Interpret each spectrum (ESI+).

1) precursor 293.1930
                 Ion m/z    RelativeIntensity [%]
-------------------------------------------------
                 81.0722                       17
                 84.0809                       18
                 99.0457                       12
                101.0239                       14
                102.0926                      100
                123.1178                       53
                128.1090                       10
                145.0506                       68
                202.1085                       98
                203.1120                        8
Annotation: Small ions: 128.1090 C7H14NO+, 123.1178 C9H15+, 84.0809 C5H10N+. Commonly read as 84.0809 (lysine or pipecolate immonium), though other structures fit. Formula: undetermined. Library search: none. RT 2.7 min.

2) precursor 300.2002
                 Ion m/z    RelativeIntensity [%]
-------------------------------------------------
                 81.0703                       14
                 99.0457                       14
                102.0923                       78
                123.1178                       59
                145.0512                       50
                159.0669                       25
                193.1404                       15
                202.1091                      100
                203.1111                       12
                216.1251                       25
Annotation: Likely magnesium adduct ion: MgC12H31NO4Na+. RT 3.0 min.

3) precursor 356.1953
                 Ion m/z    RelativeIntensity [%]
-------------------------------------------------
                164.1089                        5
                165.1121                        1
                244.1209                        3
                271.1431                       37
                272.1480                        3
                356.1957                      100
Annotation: Likely formula C18H27N3O3 ([M+Na]+, ion C18H27N3NaO3+). Another ion of the same compound would help confirm this. RT 3.0 min.
Fragment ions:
- m/z 356.1957 C18H27N3NaO3+ precursor
- m/z 271.1431 C14H20N2NaO2+ (C4H7NO lost)
- m/z 164.1089 C10H14NO+

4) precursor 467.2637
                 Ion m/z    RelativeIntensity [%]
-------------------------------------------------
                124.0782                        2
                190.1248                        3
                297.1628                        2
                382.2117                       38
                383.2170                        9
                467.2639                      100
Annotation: Ion formula probably C24H36N4NaO4+. RT 3.3 min.
Fragment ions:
- m/z 467.2639 C24H36N4NaO4+ precursor
- m/z 382.2117 C20H29N3NaO3+ (C4H7NO lost)
- m/z 190.1248 C12H16NO+
Ranked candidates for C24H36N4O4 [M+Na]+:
- CCCNC(=O)N(C)CC1Oc2ncc(C3=CCCC3)cc2C(=O)N(C(C)CO)CC1C: 0.07
- CC(C)NC(=O)N1CCC(CC(=O)O)C(CCN2CC3CC(C2)c2cccc(=O)n2C3)C1: 0.04
- not listed: 0.89

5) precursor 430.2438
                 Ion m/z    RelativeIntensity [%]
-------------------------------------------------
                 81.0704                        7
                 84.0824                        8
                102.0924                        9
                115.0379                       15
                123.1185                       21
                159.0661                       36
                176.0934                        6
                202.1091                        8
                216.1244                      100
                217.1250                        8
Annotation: [M+H]+ of C21H35NO8, probably COC(=O)CCC(=O)OCCN1C(C)(C)CC(OC(=O)CCC(=O)OC)CC1(C)C. RT 3.4 min.
Fragment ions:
- m/z 216.1244 C10H18NO4+
- m/z 202.1091 C9H16NO4+
- m/z 176.0934 C7H14NO4+
- m/z 159.0661 C7H11O4+ (piece *CCOC(=O)CCC(=O)OC)
- m/z 123.1185 C9H15+
- m/z 102.0924 C5H12NO+
- m/z 84.0824 C5H10N+ tetrahydropyridinium (piperidine type)
- m/z 81.0704 C6H9+
Ranked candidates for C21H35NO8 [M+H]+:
- COC(=O)CCC(=O)OCCN1C(C)(C)CC(OC(=O)CCC(=O)OC)CC1(C)C: 0.78
- not listed: 0.22

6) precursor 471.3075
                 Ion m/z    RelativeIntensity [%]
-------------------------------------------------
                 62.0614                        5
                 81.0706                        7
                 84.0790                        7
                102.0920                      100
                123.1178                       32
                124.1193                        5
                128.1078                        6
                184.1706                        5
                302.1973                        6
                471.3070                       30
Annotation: Likely formula C24H42N2O7 ([M+H]+, ion C24H43N2O7+). RT 4.7 min.
Fragment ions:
- m/z 471.3070 C24H43N2O7+ precursor
- m/z 302.1973 C15H28NO5+
- m/z 184.1706 C11H22NO+
- m/z 128.1078 C7H14NO+
- m/z 123.1178 C9H15+
- m/z 102.0920 C5H12NO+
- m/z 81.0706 C6H9+
- m/z 62.0614 C2H8NO+

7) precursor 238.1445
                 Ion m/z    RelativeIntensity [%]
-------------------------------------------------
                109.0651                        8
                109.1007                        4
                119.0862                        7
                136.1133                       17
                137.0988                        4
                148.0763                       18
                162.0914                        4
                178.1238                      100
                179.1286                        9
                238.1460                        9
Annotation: Likely formula C13H19NO3 ([M+H]+, ion C13H20NO3+). RT 4.9 min.
Fragment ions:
- m/z 238.1460 C13H20NO3+ precursor
- m/z 178.1238 C11H16NO+ (C2H4O2 lost)
- m/z 148.0763 C9H10NO+ (C4H10O2 lost)
- m/z 136.1133 C9H14N+
- m/z 119.0862 C9H11+
- m/z 109.0651 C7H9O+

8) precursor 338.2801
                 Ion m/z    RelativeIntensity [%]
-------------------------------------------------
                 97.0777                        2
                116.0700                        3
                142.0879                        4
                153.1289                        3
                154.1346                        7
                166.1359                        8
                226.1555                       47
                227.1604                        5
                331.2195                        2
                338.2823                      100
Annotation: Small ions: 154.1346 C8H16N3+, 153.1289 C10H17O+, 142.0879 C7H12NO2+. Formula: undetermined. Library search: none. RT 4.9 min.

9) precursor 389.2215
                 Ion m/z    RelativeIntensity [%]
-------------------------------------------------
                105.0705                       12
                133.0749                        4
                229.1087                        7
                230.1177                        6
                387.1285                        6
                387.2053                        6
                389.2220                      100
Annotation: Ion formula probably C23H30N2NaO2+. RT 5.3 min.
Fragment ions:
- m/z 389.2220 C23H30N2NaO2+ precursor
- m/z 230.1177 C12H17NNaO2+
- m/z 229.1087 C12H16NNaO2+•
- m/z 133.0749 C6H10N2Na+
- m/z 105.0705 C8H9+

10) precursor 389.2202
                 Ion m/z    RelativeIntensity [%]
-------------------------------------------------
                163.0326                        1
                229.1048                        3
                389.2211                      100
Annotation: Ion formula probably C21H25N8+. This scan alone may not settle the call. RT 5.4 min.

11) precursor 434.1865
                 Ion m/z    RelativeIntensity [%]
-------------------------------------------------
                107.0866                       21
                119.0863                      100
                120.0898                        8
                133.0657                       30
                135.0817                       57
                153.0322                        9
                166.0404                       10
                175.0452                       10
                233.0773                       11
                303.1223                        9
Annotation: Small ions: 119.0863 C9H11+, 107.0866 C8H11+. Formula: undetermined. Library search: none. RT 5.7 min.

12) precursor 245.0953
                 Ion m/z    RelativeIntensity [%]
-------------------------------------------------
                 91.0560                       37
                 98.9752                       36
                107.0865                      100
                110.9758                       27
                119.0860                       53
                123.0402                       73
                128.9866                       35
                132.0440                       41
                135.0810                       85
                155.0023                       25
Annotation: Small ions: 119.0860 C9H11+, 107.0865 C8H11+. Formula: undetermined. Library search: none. RT 5.8 min.

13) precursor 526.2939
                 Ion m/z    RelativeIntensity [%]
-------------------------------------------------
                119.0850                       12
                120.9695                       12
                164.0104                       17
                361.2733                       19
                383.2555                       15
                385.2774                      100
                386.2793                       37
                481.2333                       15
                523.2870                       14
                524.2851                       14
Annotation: The ion is C27H45NO7P+. RT 6.1 min.

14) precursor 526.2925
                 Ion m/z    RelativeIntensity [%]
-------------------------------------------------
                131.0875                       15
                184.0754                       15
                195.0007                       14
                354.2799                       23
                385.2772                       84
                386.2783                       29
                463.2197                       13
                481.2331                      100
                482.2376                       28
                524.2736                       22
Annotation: Ion formula probably C27H45NO7P+. RT 6.2 min.

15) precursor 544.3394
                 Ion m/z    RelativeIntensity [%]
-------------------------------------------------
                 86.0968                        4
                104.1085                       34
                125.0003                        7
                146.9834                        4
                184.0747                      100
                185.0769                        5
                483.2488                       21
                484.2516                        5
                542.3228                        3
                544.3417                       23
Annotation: Likely the lipid LPC 20:4 (C28H50NO7P, [M+H]+). RT 6.2 min.
Fragment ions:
- m/z 544.3417 C28H51NO7P+ precursor
- m/z 184.0747 C5H15NO4P+
- m/z 125.0003 C2H6O4P+
- m/z 104.1085 C5H14NO+

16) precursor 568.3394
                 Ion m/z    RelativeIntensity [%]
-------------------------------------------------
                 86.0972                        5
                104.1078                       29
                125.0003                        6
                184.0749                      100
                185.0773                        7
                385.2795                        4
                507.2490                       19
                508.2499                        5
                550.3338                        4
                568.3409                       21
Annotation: Likely the lipid LPC 22:6 (C30H50NO7P, [M+H]+). RT 6.2 min.
Fragment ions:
- m/z 568.3409 C30H51NO7P+ precursor
- m/z 550.3338 C30H49NO6P+ (H2O lost)
- m/z 184.0749 C5H15NO4P+
- m/z 125.0003 C2H6O4P+
- m/z 104.1078 C5H14NO+
- m/z 86.0972 C5H12N+

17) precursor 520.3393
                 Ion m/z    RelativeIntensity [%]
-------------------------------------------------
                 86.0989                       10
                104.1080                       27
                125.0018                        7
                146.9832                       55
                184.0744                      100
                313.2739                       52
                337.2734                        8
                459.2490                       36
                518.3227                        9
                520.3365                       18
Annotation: The ion is C26H51NO7P+. This scan alone may not settle the call. RT 6.3 min.

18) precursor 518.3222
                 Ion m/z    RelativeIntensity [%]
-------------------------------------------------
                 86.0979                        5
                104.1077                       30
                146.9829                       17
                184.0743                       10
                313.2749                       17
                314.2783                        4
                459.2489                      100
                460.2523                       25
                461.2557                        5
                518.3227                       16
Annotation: The ion is C24H50NNaO7P+. RT 6.4 min.

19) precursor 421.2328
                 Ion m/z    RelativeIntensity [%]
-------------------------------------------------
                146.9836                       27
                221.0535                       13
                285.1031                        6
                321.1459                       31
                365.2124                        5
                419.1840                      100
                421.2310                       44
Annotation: The ion is C18H39NaO7P+. RT 6.7 min.

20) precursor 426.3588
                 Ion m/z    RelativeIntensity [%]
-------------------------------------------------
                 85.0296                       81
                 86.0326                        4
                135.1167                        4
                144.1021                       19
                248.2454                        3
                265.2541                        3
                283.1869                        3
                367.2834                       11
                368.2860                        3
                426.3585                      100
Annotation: A weak lead: CAR 18:1, C25H48NO4, [M]+. This scan alone may not settle the call. RT 6.9 min.
Fragment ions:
- m/z 426.3585 C25H48NO4+ precursor
- m/z 85.0296 C4H5O2+

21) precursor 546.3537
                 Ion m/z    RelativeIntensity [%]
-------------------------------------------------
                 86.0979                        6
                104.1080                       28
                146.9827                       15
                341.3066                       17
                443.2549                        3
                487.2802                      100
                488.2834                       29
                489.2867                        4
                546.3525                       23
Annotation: A weak lead: LPC 18:0, C26H54NO7P, [M+Na]+. RT 7.0 min.

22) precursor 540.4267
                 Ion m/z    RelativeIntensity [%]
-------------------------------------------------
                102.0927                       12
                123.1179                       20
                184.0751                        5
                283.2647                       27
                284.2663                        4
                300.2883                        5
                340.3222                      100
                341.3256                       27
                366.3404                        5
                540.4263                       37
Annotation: Likely formula C31H57NO6 ([M+H]+, ion C31H58NO6+). Class: Fatty Acyls. RT 7.3 min.
Fragment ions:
- m/z 540.4263 C31H58NO6+ precursor
- m/z 366.3404 C23H44NO2+
- m/z 340.3222 C21H42NO2+
- m/z 283.2647 C18H35O2+
- m/z 123.1179 C9H15+
- m/z 102.0927 C5H12NO+
Ranked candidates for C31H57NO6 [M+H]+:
- CCCCCCCCCCCCCCCC(=O)OCCN1C(C)(C)CC(OC(=O)CCC(=O)O)CC1(C)C (in silico): 0.23
- not listed: 0.77

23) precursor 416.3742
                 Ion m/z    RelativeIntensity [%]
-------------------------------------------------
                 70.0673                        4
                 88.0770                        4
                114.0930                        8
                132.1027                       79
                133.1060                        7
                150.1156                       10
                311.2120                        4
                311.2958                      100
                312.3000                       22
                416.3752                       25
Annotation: Tentatively CCCCCCCCCCCCCCCCCC(=O)OCCN(CCO)CCO or a related isomer (C24H49NO4, [M+H]+). RT 7.3 min.
Fragment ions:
- m/z 416.3752 C24H50NO4+ precursor
- m/z 311.2958 C20H39O2+
- m/z 132.1027 C6H14NO2+
- m/z 114.0930 C6H12NO+
- m/z 88.0770 C4H10NO+
Ranked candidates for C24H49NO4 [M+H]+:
- CCCCCCCCCCCCCCCCCC(=O)OCCN(CCO)CCO: 0.62
- not listed: 0.38

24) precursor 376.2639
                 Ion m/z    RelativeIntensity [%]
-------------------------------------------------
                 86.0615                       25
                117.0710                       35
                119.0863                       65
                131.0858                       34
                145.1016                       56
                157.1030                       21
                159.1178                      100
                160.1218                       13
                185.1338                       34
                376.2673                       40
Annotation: Likely formula C26H33NO ([M+H]+, ion C26H34NO+). RT 7.4 min.
Fragment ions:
- m/z 376.2673 C26H34NO+ precursor
- m/z 185.1338 C14H17+
- m/z 159.1178 C12H15+
- m/z 157.1030 C12H13+
- m/z 145.1016 C11H13+
- m/z 131.0858 C10H11+
- m/z 119.0863 C9H11+
- m/z 117.0710 C9H9+
- m/z 86.0615 C4H8NO+

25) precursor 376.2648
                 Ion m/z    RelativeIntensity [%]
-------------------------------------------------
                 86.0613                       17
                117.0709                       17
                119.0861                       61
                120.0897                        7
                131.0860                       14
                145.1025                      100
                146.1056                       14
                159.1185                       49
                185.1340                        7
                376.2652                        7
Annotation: Likely formula C26H33NO ([M+H]+, ion C26H34NO+). RT 7.5 min.
Fragment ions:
- m/z 376.2652 C26H34NO+ precursor
- m/z 185.1340 C14H17+
- m/z 159.1185 C12H15+
- m/z 145.1025 C11H13+
- m/z 131.0860 C10H11+
- m/z 119.0861 C9H11+
- m/z 117.0709 C9H9+
- m/z 86.0613 C4H8NO+

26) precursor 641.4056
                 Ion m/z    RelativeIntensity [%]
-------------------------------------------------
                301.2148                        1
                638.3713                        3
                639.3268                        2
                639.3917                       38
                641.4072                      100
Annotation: Ion formula probably C36H58NaO8+. This scan alone may not settle the call. RT 8.3 min.

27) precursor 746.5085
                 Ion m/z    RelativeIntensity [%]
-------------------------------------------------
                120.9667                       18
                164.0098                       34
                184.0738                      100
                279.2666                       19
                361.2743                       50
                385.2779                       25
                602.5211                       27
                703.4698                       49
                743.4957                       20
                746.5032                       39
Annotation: Ion formula probably C41H74NNaO7P+. RT 8.5 min.
Fragment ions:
- m/z 703.4698 C39H69NaO7P+ (C2H5N lost)
- m/z 602.5211 C38H68NO4+
- m/z 385.2779 C25H37O3+
- m/z 361.2743 C21H38NaO3+
- m/z 184.0738 C10H11NNaO+
- m/z 164.0098 C2H8NNaO4P+

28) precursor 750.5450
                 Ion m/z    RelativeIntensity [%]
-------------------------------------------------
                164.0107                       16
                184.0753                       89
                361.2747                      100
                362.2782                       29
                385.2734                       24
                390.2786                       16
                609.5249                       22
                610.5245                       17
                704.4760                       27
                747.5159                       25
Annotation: The ion is C43H77NO7P+. This scan alone may not settle the call. RT 8.5 min.

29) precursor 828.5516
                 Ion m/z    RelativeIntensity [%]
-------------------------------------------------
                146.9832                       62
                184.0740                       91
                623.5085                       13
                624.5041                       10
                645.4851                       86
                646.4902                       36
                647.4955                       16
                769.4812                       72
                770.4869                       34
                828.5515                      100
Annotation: Precursor loses C3H9N to 769.4812. Formula: undetermined. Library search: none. RT 9.0 min.

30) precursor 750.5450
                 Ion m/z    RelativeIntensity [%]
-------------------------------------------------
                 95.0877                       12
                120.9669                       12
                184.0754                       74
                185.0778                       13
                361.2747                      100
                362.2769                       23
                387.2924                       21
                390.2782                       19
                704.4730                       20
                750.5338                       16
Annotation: The ion is C43H77NO7P+. RT 9.0 min.

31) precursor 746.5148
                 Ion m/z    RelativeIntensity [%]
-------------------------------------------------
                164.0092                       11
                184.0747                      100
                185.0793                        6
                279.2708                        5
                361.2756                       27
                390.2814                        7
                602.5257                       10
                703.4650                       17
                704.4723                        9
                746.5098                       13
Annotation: Ion formula probably C41H74NNaO7P+. RT 9.0 min.
Fragment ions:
- m/z 746.5098 C41H74NNaO7P+ precursor
- m/z 704.4723 C38H68NNaO7P+ (C3H6 lost)
- m/z 703.4650 C38H67NNaO7P+•
- m/z 279.2708 C19H35O+
- m/z 164.0092 C2H8NNaO4P+

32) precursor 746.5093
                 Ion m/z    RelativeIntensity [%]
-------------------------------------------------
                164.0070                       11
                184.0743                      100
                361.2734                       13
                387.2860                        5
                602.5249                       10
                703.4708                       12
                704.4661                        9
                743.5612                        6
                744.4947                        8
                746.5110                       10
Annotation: Ion formula probably C41H74NNaO7P+. RT 9.1 min.
Fragment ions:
- m/z 746.5110 C41H74NNaO7P+ precursor
- m/z 704.4661 C38H68NNaO7P+ (C3H6 lost)
- m/z 703.4708 C39H69NaO7P+ (C2H5N lost)
- m/z 361.2734 C21H38NaO3+

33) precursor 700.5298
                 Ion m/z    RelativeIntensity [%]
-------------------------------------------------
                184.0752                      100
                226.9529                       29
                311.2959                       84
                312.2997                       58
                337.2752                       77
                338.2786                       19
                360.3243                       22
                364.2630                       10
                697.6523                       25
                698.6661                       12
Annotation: Ion formula probably C39H75NO7P+. Class: Glycerophospholipids. RT 9.2 min.
Fragment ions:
- m/z 364.2630 C18H39NO4P+
- m/z 337.2752 C21H37O3+
- m/z 311.2959 C20H39O2+
- m/z 184.0752 C5H15NO4P+

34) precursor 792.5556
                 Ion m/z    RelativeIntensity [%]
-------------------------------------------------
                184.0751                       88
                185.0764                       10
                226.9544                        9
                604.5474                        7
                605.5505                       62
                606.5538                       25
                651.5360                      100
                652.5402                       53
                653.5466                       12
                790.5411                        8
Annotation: The ion is C45H79NO8P+. RT 9.3 min.
Fragment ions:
- m/z 184.0751 C5H15NO4P+

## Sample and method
Sample origin: Mus musculus
Instrument: impact
Preparation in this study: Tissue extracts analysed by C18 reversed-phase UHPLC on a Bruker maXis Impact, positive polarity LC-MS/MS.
Sample metadata: treatment: Trichomonas colonization; material: vagina; method: C18 RP-UHPLC positive maXis Impact
